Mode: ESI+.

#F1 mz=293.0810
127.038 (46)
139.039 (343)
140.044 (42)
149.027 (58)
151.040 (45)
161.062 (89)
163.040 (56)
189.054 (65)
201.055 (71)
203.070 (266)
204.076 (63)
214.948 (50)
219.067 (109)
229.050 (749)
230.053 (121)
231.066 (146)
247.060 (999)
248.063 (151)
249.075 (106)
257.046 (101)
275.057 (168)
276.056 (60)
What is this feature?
Tentative composition C18H13O4+. Retention time: 1.8 min.

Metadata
Source: Camellia sinensis
Material: green tea
Data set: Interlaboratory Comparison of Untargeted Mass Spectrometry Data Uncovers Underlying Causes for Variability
